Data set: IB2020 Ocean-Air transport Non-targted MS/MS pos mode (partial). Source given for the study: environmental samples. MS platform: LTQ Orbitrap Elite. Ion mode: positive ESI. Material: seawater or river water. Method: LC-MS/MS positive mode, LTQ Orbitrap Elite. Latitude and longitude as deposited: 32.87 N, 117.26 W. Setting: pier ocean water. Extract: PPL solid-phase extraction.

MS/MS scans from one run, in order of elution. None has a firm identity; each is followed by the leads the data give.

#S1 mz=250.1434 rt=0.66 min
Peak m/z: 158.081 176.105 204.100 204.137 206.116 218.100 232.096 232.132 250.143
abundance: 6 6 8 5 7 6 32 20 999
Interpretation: Composition C14H20NO3+; not identified further.
Assigned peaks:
- 250.143: C14H20NO3+ (precursor)
- 232.132: C14H18NO2+ (H2O lost)
- 206.116: C12H16NO2+ (C2H4O lost)
- 204.137: C13H18NO+ (CH2O2 lost)
- 204.100: C12H14NO2+ (C2H6O lost)
- 176.105: C11H14NO+ (C3H6O2 lost)
- 158.081: C7H12NO3+ (C7H8 lost)

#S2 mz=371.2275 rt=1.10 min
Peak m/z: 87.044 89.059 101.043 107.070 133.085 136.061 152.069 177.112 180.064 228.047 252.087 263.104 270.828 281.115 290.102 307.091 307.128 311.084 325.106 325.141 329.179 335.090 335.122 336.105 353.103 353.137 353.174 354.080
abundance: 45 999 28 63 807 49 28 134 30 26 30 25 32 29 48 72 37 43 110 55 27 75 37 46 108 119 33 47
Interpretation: By mass alone: 133.085 C6H13O3+, 107.070 C4H11O3+, 89.059 C4H9O2+. Often a marker: 133.085 (polyethylene glycol unit), 89.059 (polyethylene glycol unit); isomers are possible. Formula candidates: C16H35O9+, score 0.44. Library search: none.

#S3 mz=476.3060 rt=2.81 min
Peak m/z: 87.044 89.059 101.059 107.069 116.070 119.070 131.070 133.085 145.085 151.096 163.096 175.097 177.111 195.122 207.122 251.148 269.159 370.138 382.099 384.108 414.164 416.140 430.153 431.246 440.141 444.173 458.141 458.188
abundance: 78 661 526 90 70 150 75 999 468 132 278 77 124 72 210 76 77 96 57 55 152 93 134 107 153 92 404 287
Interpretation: [M+NH4]+ of C20H42O11, probably decaethylene glycol, OCCOCCOCCOCCOCCOCCOCCOCCOCCOCCO. Likely class: Organooxygen compounds.
Structure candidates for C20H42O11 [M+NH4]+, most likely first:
- 0.83 decaethylene glycol, OCCOCCOCCOCCOCCOCCOCCOCCOCCOCCO
- 0.17 not listed
Assigned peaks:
- 431.246: C18H39O11+ (C2H7N lost)
- 269.159: C11H25O7+
- 251.148: C11H23O6+ (*COCCOCCOCCOCCOCCO)
- 207.122: C9H19O5+ (*COCCOCCOCCOCCO)
- 195.122: C8H19O5+ (*OCCOCCOCCOCCO)
- 177.111: C8H17O4+ (*CCOCCOCCOCCO)
- 175.097: C8H15O4+
- 163.096: C7H15O4+ (*COCCOCCOCCO)
- 151.096: C6H15O4+ (*OCCOCCOCCO)
- 145.085: C7H13O3+
- 133.085: C6H13O3+ (*CCOCCOCCO)
- 131.070: C6H11O3+
- 119.070: C5H11O3+ (*COCCOCCO)
- 107.069: C4H11O3+ (*OCCOCCO)
- 101.059: C5H9O2+
- 89.059: C4H9O2+ (*CCOCCO)
- 87.044: C4H7O2+

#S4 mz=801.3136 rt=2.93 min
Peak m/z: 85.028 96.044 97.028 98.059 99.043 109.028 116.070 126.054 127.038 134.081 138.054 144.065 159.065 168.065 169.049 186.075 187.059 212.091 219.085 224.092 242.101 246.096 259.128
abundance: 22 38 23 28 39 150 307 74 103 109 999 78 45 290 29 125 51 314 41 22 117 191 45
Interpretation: Tentative composition C32H53N2O21+.
Assigned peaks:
- 259.128: C11H19N2O5+
- 246.096: C10H16NO6+
- 242.101: C11H16NO5+
- 219.085: C9H15O6+
- 212.091: C10H14NO4+
- 187.059: C8H11O5+
- 186.075: C8H12NO4+
- 168.065: C8H10NO3+
- 159.065: C7H11O4+
- 144.065: C6H10NO3+
- 138.054: C7H8NO2+
- 134.081: C5H12NO3+
- 127.038: C6H7O3+
- 126.054: C6H8NO2+
- 116.070: C5H10NO2+
- 109.028: C6H5O2+

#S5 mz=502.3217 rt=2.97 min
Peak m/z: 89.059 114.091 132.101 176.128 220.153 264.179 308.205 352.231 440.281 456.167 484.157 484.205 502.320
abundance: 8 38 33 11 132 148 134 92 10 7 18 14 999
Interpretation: Tentative composition C22H48NO11+.
Structure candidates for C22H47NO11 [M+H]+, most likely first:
- 0.09 OCCOCCOCCOCCNCCOCCOCCOCCOCCOCCOCCO
- 0.07 OCCOCCOCCOCCOCCNCCOCCOCCOCCOCCOCCO
- 0.03 OCCOCCOCCOCCOCCN(CCO)CCOCCOCCOCCOCCO (in silico)
- 0.03 OCCOCCOCCOCCN(CCOCCOCCO)CCOCCOCCOCCO (in silico)
- 0.78 not listed
Assigned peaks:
- 502.320: C22H48NO11+ (precursor)
- 352.231: C16H34NO7+
- 308.205: C14H30NO6+
- 264.179: C12H26NO5+
- 220.153: C10H22NO4+
- 176.128: C8H18NO3+
- 132.101: C6H14NO2+
- 114.091: C6H12NO+
- 89.059: C4H9O2+

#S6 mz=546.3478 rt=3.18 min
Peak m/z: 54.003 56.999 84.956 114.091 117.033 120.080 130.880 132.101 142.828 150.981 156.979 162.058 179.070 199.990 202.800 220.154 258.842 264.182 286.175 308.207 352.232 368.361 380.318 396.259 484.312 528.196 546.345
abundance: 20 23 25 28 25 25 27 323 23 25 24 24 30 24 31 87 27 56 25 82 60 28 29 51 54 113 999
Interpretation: Tentative composition C24H52NO12+. This scan alone may not settle the call.
Structure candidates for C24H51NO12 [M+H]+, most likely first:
- 0.06 OCCOCCOCCOCCOCCOCCNCCOCCOCCOCCOCCOCCO
- 0.05 OCCOCCOCCOCCNCCOCCOCCOCCOCCOCCOCCOCCO
- 0.03 OCCOCCOCCOCCOCCNCCOCCOCCOCCOCCOCCOCCO
- 0.86 not listed
Assigned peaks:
- 546.345: C24H52NO12+ (precursor)
- 352.232: C16H34NO7+
- 220.154: C10H22NO4+
- 179.070: C10H11O3+
- 132.101: C6H14NO2+
- 120.080: C8H10N+
- 117.033: C8H5O+
- 114.091: C6H12NO+

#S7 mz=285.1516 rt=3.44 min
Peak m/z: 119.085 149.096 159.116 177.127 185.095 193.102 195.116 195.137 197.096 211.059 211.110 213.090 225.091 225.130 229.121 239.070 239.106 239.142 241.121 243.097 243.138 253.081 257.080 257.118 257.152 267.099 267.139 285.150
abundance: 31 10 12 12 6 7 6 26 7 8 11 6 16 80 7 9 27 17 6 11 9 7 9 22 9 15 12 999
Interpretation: Losses from the precursor: H2O to 267.139, C2H4O2 to 225.130. By mass alone: 149.096 C10H13O+, 119.085 C9H11+. No formula scored well. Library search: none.

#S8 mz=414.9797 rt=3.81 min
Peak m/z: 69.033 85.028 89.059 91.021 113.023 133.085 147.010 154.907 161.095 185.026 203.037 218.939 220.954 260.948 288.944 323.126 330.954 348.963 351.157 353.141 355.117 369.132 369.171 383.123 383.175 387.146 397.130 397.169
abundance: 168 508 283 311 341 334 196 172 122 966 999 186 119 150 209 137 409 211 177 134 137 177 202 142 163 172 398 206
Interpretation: By mass alone: 161.095 C11H13O+, 133.085 C6H13O3+, 113.023 C5H5O3+, 89.059 C4H9O2+, 85.028 C4H5O2+, 69.033 C4H5O+. Often a marker: 133.085 (polyethylene glycol unit), 89.059 (polyethylene glycol unit); isomers are possible. No formula scored well. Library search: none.

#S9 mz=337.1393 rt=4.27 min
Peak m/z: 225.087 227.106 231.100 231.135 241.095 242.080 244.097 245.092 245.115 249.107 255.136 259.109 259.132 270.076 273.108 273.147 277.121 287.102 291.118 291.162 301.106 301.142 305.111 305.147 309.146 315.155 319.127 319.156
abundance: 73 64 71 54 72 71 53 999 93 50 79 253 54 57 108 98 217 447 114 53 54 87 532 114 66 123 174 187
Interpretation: Losses from the precursor: H2O to 319.127, CH4O to 305.111. Formula candidates: C16H21N2O6+, score 0.82. The first would be C16H20N2O6 as [M+H]+. Assuming C16H21N2O6+: assigned ions: 319.127 C16H19N2O5+, 305.111 C15H17N2O5+, 287.102 C15H15N2O4+, 249.107 C9H17N2O6+, 245.115 C15H17O3+, 245.092 C13H13N2O3+, 242.080 C14H12NO3+, 241.095 C14H13N2O2+, 231.100 C14H15O3+, 227.106 C15H15O2+, 225.087 C10H13N2O4+. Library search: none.

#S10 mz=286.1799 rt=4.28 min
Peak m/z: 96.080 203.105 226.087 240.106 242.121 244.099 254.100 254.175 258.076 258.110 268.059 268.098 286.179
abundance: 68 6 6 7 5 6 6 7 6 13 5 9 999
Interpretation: Tentative composition C18H24NO2+.
Assigned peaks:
- 286.179: C18H24NO2+ (precursor)
- 96.080: C6H10N+

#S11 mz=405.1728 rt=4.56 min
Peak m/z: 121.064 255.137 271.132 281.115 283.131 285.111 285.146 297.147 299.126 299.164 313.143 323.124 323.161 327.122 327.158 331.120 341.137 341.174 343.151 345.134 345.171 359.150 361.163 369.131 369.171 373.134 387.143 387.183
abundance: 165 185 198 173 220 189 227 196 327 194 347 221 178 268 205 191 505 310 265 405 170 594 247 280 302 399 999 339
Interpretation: Composition C16H30NaO10+; not identified further. Another ion of the same compound would help confirm this.

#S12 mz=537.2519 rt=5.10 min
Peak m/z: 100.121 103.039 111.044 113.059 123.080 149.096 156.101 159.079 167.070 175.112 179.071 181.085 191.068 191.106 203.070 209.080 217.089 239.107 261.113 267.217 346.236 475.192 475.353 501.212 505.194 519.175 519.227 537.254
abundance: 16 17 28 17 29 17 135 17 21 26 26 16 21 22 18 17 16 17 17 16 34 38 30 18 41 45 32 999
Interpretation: By mass alone: 156.101 C8H14NO2+, 149.096 C10H13O+, 123.080 C8H11O+, 113.059 C6H9O2+, 111.044 C6H7O2+, 103.039 C4H7O3+. No formula scored well. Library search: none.

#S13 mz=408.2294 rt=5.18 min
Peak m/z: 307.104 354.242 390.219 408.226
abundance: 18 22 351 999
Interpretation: Tentative composition C23H35ClNO3+.
Structure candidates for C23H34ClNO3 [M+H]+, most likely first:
- 0.37 Pinnarine, CC1=CCC2CCCC3(CCCC3C(C)C=CC(O)C=C(Cl)CCOC1=O)N2
- 0.04 CCCCCC(O)c1ccc(N2CCC(Cl)C2CC=CCCCC(=O)O)cc1
- 0.59 not listed
Assigned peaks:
- 408.226: C23H35ClNO3+ (precursor)
- 390.219: C23H33ClNO2+ (H2O lost)
- 354.242: C23H32NO2+ (H3ClO lost)

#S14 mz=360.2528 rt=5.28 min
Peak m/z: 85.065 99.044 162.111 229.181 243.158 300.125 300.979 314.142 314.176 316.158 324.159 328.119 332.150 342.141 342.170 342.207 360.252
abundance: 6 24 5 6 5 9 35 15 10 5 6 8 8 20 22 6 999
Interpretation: By mass alone: 162.111 C7H16NO3+, 99.044 C5H7O2+, 85.065 C5H9O+. No formula scored well. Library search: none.

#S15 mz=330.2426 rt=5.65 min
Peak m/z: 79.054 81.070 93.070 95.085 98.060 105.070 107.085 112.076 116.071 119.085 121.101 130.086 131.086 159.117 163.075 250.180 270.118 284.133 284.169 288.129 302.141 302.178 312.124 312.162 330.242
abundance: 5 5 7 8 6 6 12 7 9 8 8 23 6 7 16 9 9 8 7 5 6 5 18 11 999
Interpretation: Tentative composition C21H32NO2+.
Assigned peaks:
- 330.242: C21H32NO2+ (precursor)
- 163.075: C10H11O2+
- 159.117: C12H15+
- 130.086: C6H12NO2+
- 121.101: C9H13+
- 119.085: C9H11+
- 116.071: C5H10NO2+
- 112.076: C6H10NO+
- 107.085: C8H11+
- 105.070: C8H9+
- 98.060: C5H8NO+
- 95.085: C7H11+
- 93.070: C7H9+
- 81.070: C6H9+
- 79.054: C6H7+

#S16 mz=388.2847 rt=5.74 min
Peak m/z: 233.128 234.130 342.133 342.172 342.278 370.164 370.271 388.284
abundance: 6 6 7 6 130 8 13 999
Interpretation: C24H38NO3+; most likely C24H37NO3 as [M+H]+. No structure assigned.
Structure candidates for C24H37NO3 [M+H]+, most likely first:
- 0.34 CC(C)CN1CC2=C(CCC3C2(C)CCC2C(C)(C(=O)O)CCCC23C)C1=O
- 0.17 CC(C)CN1CC2=C(C1=O)C1(C)CCC3C(C)(C(=O)O)CCCC3(C)C1CC2
- 0.11 CC1(C)CCC2(CCC3C4CCC5NC(=O)CCC5(C)C4CCC32C)OC1=O
- 0.38 not listed
Assigned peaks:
- 388.284: C24H38NO3+ (precursor)
- 342.278: C23H36NO+ (CH2O2 lost)

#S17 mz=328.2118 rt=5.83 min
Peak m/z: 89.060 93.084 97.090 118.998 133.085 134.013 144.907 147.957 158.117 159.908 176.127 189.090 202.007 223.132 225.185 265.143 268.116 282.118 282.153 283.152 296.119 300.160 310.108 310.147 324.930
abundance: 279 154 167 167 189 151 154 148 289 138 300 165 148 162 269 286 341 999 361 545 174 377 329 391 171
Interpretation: Tentative composition C17H30NO5+. Another ion of the same compound would help confirm this.

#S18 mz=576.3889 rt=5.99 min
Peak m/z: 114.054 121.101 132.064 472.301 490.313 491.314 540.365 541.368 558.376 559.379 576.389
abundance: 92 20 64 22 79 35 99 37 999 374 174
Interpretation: Tentative composition C33H54NO7+.
Assigned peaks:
- 576.389: C33H54NO7+ (precursor)
- 558.376: C33H52NO6+ (H2O lost)
- 540.365: C33H50NO5+ (2 H2O lost)
- 490.313: C28H44NO6+ (C5H10O lost)
- 132.064: C5H10NO3+
- 114.054: C5H8NO2+

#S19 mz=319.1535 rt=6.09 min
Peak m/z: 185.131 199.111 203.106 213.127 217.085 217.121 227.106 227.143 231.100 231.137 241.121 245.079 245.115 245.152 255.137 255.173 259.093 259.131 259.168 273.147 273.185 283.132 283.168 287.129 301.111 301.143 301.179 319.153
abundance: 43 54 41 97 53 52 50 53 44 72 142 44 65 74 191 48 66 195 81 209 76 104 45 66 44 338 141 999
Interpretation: C18H23O5+; most likely C18H22O5 as [M+H]+. No structure assigned.
Assigned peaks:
- 319.153: C18H23O5+ (precursor)
- 283.132: C18H19O3+ (2 H2O lost)
- 273.147: C17H21O3+ (CH2O2 lost)
- 259.131: C16H19O3+ (C2H4O2 lost)
- 255.137: C17H19O2+ (CH2O2 + H2O lost)
- 245.152: C16H21O2+ (C2H2O3 lost)
- 245.079: C14H13O4+ (C4H10O lost)
- 241.121: C16H17O2+ (C2H6O3 lost)
- 231.137: C15H19O2+ (C3H4O3 lost)
- 231.100: C14H15O3+ (C4H8O2 lost)
- 227.143: C16H19O+ (C2H4O4 lost)
- 227.106: C15H15O2+ (C3H8O3 lost)
- 217.121: C14H17O2+
- 217.085: C13H13O3+
- 213.127: C15H17O+
- 203.106: C13H15O2+
- 199.111: C14H15O+
- 185.131: C14H17+
